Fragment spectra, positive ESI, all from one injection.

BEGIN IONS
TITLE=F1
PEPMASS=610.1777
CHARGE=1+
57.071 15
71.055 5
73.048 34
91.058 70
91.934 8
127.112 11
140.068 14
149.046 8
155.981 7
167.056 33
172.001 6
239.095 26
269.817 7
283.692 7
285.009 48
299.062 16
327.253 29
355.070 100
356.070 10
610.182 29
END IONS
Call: Likely siloxane background ion. Confidence 0.95. RT = 524 s

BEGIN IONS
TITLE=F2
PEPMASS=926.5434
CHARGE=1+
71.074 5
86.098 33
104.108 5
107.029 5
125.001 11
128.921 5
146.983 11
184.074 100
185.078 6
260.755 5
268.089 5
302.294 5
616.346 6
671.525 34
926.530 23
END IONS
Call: By mass alone: 104.108 C5H14NO+, 86.098 C5H12N+. RT = 600 s

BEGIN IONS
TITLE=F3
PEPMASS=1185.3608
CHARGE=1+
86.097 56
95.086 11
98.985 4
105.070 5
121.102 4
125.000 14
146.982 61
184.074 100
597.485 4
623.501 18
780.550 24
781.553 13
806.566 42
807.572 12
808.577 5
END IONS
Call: By mass alone: 95.086 C7H11+, 86.097 C5H12N+. RT = 767 s

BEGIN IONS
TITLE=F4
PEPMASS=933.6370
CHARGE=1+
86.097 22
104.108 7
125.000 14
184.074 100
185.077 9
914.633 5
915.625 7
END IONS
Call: By mass alone: 104.108 C5H14NO+, 86.097 C5H12N+. RT = 810 s

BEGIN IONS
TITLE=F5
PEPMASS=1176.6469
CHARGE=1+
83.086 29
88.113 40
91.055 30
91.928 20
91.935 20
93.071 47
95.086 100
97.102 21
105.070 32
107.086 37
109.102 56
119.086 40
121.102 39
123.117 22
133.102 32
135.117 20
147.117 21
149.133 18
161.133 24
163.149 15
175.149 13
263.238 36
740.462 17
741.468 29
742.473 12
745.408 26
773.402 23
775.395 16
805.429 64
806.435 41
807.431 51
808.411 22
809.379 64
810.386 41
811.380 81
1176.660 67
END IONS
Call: By mass alone: 119.086 C9H11+, 109.102 C8H13+, 95.086 C7H11+, 93.071 C7H9+, 88.113 C5H14N+. RT = 900 s

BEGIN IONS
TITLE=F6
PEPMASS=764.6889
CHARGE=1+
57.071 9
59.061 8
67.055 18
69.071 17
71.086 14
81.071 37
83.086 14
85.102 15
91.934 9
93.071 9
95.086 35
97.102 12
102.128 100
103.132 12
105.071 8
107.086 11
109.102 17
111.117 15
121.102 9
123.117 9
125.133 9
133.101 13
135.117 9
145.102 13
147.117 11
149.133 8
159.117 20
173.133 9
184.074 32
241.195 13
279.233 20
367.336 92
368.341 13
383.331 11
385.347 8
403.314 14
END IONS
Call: By mass alone: 159.117 C12H15+, 102.128 C6H16N+, 95.086 C7H11+, 81.071 C6H9+, 67.055 C5H7+. RT = 915 s

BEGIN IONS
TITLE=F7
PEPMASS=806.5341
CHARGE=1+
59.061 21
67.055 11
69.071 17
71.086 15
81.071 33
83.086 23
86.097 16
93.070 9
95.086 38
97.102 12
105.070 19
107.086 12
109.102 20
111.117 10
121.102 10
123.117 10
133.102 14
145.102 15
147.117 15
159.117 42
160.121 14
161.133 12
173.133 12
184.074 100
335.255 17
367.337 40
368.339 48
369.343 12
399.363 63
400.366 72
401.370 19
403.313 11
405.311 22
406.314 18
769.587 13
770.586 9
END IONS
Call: A weak lead: PS O-39:7, C45H76NO9P, [M+H]+. Confidence 0.58. RT = 975 s

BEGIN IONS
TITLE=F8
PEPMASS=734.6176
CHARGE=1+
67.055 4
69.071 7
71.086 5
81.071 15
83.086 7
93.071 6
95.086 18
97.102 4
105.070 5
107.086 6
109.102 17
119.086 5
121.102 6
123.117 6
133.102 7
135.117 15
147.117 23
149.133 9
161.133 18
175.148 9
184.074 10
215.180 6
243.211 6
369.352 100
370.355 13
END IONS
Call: By mass alone: 147.117 C11H15+, 135.117 C10H15+, 109.102 C8H13+, 95.086 C7H11+, 81.071 C6H9+. RT = 986 s

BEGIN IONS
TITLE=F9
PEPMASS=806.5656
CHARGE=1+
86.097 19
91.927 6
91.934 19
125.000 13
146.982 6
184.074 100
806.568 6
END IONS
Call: C46H81NO8P+; most likely C46H80NO8P as [M+H]+. No structure assigned. A better scan would help confirm this. Confidence 0.79. RT = 1064 s

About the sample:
Sample origin: Homo sapiens
MS platform: Q-Exactive
Study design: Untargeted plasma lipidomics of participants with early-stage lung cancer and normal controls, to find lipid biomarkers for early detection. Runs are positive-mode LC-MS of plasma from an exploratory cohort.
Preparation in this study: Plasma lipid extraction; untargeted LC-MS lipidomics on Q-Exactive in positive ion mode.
Clinical group: early-stage lung cancer
Method: positive mode LC-MS, Q-Exactive
Material: plasma
Study: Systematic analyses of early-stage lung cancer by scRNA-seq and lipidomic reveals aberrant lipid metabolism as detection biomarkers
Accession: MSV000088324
